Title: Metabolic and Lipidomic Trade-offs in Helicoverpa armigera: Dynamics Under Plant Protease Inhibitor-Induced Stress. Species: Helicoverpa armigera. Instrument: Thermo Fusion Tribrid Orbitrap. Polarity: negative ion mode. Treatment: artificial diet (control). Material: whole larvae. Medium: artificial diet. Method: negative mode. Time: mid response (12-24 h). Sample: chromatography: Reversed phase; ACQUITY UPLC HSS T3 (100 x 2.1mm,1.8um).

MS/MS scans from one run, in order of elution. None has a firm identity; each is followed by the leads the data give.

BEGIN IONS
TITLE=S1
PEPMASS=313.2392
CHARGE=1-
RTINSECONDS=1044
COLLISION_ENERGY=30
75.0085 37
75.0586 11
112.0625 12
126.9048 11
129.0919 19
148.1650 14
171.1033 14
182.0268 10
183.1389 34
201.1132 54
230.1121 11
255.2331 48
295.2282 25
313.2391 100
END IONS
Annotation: Probably FA 18:1;O2, C18H34O4, as [M-H]-.
Peak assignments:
- 313.2391 precursor
- 295.2282 C18H31O3-
- 255.2331 C16H31O2-
- 201.1132 C10H17O4-
- 183.1389 C11H19O2-
- 171.1033 C9H15O3-
- 129.0919 C7H13O2-
- 75.0085 C2H3O3-

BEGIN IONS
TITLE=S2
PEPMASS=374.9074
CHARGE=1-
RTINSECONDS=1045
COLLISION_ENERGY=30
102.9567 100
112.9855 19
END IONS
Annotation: Likely salt cluster ion: C5H5O10ClNa5-.

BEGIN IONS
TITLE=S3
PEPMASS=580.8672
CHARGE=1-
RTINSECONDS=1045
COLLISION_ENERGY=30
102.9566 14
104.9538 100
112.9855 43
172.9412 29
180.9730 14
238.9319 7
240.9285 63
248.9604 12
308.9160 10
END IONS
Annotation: Reads as inorganic or metal-containing ion.

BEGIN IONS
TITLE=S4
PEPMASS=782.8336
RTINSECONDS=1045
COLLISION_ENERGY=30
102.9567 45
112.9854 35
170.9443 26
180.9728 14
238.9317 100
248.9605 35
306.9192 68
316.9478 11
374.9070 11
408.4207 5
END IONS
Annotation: Likely salt cluster ion: C11H11O22ClNa11-.

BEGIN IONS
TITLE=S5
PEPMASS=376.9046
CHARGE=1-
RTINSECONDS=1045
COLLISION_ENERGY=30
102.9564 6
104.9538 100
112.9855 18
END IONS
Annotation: Reads as inorganic or metal-containing ion.

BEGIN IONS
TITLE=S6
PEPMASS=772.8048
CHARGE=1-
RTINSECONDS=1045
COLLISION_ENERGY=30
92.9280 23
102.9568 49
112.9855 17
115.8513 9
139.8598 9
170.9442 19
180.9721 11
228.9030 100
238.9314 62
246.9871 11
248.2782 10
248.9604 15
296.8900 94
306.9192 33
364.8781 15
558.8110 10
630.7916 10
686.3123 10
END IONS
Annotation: Likely salt cluster ion: C10H10O20Cl2Na11-.

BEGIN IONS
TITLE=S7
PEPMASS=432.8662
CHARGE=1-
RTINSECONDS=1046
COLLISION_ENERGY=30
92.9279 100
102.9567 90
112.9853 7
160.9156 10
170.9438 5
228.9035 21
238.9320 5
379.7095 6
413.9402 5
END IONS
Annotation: Reads as inorganic or metal-containing ion.

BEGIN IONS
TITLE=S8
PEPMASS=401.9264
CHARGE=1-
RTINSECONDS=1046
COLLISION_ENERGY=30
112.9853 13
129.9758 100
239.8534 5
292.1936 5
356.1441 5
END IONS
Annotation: Reads as inorganic or metal-containing ion.

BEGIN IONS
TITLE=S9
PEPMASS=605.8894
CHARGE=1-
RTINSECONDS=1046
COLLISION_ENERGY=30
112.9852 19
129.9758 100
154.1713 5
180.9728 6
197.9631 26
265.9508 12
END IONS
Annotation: Reads as inorganic or metal-containing ion.

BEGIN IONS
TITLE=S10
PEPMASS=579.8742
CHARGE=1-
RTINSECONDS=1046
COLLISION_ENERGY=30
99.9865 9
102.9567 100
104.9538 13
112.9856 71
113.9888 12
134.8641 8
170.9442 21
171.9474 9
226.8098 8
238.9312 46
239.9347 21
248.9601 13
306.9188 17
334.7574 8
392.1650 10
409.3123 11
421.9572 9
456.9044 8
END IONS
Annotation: Reads as inorganic or metal-containing ion.

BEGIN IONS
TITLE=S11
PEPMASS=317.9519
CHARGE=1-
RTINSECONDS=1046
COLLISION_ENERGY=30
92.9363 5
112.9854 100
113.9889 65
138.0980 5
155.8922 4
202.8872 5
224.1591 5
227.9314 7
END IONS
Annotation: Reads as inorganic or metal-containing ion. A better scan would help confirm this.

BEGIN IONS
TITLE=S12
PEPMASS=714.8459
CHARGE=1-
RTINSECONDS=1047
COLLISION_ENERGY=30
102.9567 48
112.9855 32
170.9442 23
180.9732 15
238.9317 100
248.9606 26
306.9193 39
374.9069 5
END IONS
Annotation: Likely salt cluster ion: C10H10O20ClNa10-.

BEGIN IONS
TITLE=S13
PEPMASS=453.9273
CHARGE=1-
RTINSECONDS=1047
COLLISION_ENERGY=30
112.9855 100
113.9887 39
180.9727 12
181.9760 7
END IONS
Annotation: Reads as inorganic or metal-containing ion.

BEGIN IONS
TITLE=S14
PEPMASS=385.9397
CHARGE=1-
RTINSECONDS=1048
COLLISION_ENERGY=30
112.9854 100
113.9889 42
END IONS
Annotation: Reads as inorganic or metal-containing ion. A better scan would help confirm this.

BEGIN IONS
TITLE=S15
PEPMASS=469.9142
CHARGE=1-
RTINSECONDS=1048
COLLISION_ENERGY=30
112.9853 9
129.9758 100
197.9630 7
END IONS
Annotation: Likely salt cluster ion: C6H6NO15Na6-.

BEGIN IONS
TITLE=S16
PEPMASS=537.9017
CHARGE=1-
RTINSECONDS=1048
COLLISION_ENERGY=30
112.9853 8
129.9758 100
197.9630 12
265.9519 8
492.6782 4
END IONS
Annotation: Reads as inorganic or metal-containing ion.

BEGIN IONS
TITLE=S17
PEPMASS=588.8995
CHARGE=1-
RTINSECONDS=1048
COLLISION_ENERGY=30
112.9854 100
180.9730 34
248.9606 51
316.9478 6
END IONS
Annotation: Reads as inorganic or metal-containing ion.

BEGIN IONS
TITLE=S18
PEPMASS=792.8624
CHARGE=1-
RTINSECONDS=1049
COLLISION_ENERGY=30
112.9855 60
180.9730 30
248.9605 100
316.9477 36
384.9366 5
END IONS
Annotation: Likely salt cluster ion: C12H8O20F6Na9-.

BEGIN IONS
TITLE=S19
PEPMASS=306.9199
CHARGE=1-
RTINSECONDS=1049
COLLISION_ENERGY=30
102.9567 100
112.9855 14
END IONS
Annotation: Likely salt cluster ion: C4H4O8ClNa4-.

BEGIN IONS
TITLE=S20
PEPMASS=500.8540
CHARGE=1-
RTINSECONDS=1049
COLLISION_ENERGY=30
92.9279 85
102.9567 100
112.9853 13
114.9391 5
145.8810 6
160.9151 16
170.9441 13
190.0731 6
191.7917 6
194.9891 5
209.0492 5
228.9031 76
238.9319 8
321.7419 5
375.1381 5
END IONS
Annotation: Reads as inorganic or metal-containing ion.

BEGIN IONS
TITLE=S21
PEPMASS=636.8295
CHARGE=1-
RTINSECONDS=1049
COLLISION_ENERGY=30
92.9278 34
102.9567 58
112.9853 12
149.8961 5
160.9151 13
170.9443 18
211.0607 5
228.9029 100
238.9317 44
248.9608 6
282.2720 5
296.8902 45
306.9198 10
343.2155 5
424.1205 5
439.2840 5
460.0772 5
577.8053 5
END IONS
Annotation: Reads as inorganic or metal-containing ion.

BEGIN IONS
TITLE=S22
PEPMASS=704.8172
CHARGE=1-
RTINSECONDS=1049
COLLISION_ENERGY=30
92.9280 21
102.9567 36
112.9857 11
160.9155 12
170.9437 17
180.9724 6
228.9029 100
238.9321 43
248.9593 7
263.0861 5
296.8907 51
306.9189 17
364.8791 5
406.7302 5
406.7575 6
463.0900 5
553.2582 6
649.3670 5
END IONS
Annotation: Likely salt cluster ion: C9H9O18Cl2Na10-.

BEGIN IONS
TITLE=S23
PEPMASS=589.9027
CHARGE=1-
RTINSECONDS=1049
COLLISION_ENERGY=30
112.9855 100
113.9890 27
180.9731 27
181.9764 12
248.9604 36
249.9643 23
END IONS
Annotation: Reads as inorganic or metal-containing ion.

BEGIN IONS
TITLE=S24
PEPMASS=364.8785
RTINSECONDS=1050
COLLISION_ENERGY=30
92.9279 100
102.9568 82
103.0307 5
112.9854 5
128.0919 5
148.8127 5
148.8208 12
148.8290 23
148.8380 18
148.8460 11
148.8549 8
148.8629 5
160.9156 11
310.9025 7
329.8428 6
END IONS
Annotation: Reads as inorganic or metal-containing ion.

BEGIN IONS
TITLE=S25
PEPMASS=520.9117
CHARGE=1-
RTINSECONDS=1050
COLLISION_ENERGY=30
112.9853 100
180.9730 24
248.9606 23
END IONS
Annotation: Reads as inorganic or metal-containing ion.
